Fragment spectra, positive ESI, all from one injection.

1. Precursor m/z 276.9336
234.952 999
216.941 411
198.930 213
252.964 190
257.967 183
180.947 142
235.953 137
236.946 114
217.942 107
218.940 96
Likely inorganic or metal-containing ion. (p = 0.80). RT 344 s.

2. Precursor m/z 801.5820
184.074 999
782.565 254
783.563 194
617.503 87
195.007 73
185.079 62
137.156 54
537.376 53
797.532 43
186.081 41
Tentatively the lipid PC 36:3;O (C44H82NO9P, [M+H]+). The selected precursor is its M+1 isotope peak. (p = 0.59). RT 657 s.

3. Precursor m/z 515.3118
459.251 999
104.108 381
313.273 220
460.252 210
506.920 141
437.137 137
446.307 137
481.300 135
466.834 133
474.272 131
Neutral losses: C4H8 to 459.251. RT 399 s.

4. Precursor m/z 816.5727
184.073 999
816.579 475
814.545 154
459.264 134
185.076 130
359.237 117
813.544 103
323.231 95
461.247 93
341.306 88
Likely the lipid PC 36:3;O2 (C44H82NO10P, [M+H]+). (p = 0.75). RT 608 s.
Peaks: 184.073 = C5H15NO4P+ | 341.306 = C21H41O3+ | 461.247 = C19H42O10P+ | 816.579 = precursor

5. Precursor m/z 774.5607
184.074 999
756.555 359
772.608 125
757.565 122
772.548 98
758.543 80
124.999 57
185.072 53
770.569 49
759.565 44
Ion C42H81NO9P+, likely [M+H]+ of C42H80NO9P; structure open. Likely class: Glycerophospholipids. (p = 0.93). RT 648 s.
Peaks: 124.999 = C2H6O4P+ | 184.074 = C5H15NO4P+ | 756.555 = C42H79NO8P+ (H2O lost) | 758.543 = C41H77NO9P+ (CH4 lost)

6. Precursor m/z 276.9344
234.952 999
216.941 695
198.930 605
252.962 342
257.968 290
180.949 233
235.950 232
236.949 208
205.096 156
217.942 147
Likely inorganic or metal-containing ion. (p = 0.80). RT 173 s.

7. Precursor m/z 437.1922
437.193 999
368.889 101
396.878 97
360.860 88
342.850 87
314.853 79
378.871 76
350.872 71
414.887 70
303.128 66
Ion formula probably C24H30NaO6+. Another ion of the same compound would help confirm this. RT 321 s.

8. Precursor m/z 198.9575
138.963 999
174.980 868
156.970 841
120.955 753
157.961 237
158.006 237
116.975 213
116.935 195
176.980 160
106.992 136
Likely inorganic or metal-containing ion. (p = 0.80). RT 432 s.

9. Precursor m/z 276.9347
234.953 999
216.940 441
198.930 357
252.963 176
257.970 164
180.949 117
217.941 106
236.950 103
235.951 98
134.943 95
Likely inorganic or metal-containing ion. (p = 0.80). RT 426 s.

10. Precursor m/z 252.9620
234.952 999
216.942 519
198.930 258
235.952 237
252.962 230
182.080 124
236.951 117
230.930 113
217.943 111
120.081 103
Likely inorganic or metal-containing ion. A better scan would help confirm this. (p = 0.73). RT 39 s.

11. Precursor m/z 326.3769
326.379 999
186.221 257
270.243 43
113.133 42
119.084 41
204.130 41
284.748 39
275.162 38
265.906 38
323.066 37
[M]+ of C22H48N; a weak lead is Didecyl-dimethylammonium, CCCCCCCCCC[N+](C)(C)CCCCCCCCCC or something close to it. RT 502 s.

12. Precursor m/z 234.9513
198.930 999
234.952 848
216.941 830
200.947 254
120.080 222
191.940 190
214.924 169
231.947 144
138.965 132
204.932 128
Neutral losses: H2O to 216.941, 2 H2O to 198.930. RT 66 s.

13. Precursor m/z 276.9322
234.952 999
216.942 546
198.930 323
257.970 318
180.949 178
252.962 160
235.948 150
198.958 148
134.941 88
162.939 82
Likely inorganic or metal-containing ion. (p = 0.80). RT 245 s.

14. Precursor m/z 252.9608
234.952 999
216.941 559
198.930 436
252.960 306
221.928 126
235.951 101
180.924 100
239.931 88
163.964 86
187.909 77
Neutral losses: H2O to 234.952, 2 H2O to 216.941, 3 H2O to 198.930. RT 159 s.

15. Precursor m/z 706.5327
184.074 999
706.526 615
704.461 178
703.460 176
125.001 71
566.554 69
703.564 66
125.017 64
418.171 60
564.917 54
Ranked ion formulas (unconfirmed): C38H77NO8P+ (score 0.15, explains 56%). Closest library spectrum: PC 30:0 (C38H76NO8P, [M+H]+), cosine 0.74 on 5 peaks; too weak to name it. RT 606 s.

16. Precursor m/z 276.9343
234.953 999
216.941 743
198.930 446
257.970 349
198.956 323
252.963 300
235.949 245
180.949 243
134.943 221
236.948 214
Likely inorganic or metal-containing ion. (p = 0.80). RT 171 s.

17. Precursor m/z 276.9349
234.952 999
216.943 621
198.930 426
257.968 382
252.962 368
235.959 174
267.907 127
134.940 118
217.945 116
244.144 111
Likely inorganic or metal-containing ion. (p = 0.80). RT 410 s.

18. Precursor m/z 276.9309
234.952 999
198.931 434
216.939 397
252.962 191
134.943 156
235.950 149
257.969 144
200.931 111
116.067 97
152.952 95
Likely inorganic or metal-containing ion. (p = 0.80). RT 59 s.

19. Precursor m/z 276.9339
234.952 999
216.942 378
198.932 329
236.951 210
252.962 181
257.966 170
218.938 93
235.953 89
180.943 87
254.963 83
Likely inorganic or metal-containing ion. (p = 0.80). RT 360 s.

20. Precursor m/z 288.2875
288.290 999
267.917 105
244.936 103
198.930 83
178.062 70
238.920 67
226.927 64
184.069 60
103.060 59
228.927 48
Ion formula probably C17H38NO2+. A better scan would help confirm this. RT 293 s.

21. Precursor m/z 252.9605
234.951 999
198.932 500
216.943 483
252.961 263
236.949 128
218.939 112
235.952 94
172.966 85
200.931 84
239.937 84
Likely inorganic or metal-containing ion. (p = 0.80). RT 128 s.

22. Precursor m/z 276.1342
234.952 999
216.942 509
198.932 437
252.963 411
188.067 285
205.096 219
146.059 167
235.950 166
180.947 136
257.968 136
Likely inorganic or metal-containing ion. (p = 0.80). RT 179 s.

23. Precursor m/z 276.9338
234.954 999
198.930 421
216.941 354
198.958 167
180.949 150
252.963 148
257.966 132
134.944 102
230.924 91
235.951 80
Likely inorganic or metal-containing ion. (p = 0.80). RT 103 s.

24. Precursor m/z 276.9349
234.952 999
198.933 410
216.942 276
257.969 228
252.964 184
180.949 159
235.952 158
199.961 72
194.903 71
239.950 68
Likely inorganic or metal-containing ion. (p = 0.80). RT 309 s.

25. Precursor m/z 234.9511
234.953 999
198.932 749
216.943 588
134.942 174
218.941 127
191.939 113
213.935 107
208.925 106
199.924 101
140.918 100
Neutral losses: H2O to 216.943, 2 H2O to 198.932. RT 127 s.

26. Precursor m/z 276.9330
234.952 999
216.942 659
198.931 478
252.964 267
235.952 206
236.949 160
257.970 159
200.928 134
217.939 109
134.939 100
Likely inorganic or metal-containing ion. (p = 0.80). RT 251 s.

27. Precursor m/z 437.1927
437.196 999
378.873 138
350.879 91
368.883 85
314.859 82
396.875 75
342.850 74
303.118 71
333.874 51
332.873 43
Ion formula probably C24H30NaO6+. Another ion of the same compound would help confirm this. RT 352 s.

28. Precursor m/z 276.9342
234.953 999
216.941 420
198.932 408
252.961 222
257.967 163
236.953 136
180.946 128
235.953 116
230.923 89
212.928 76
Likely inorganic or metal-containing ion. (p = 0.80). RT 240 s.

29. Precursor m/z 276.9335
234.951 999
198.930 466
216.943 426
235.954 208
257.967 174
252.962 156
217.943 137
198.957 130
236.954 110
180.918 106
Likely inorganic or metal-containing ion. (p = 0.80). RT 362 s.

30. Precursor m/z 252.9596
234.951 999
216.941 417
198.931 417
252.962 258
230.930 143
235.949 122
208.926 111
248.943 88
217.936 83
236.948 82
Likely inorganic or metal-containing ion. (p = 0.80). RT 95 s.

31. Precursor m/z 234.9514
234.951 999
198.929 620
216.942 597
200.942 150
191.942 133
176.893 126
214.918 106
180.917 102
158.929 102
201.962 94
Neutral losses: H2O to 216.942, 2 H2O to 198.929. RT 159 s.

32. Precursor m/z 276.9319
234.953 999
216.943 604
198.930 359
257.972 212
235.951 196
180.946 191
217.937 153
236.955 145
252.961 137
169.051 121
Likely inorganic or metal-containing ion. (p = 0.80). RT 347 s.

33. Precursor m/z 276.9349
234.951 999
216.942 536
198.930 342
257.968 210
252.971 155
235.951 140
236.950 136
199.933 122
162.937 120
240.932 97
Likely inorganic or metal-containing ion. (p = 0.80). RT 394 s.

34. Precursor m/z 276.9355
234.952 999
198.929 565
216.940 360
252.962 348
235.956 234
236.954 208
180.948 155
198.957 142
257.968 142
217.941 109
Likely inorganic or metal-containing ion. (p = 0.80). RT 428 s.

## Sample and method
Acquired on: maXis
Study design: Subgingival and supragingival biofilms from adults with chronic periodontitis were sampled before and after a sodium hypochlorite or water rinse. Metabolite profiles were measured by LC-MS/MS and related to pocket depth and treatment over three visits.
This injection: time: day 14 (visit 2); clinical group: chronic periodontitis; method: C18 reversed-phase UPLC, maXis Q-TOF, positive ESI
Project: Periodontitis
Keywords: periodontitis
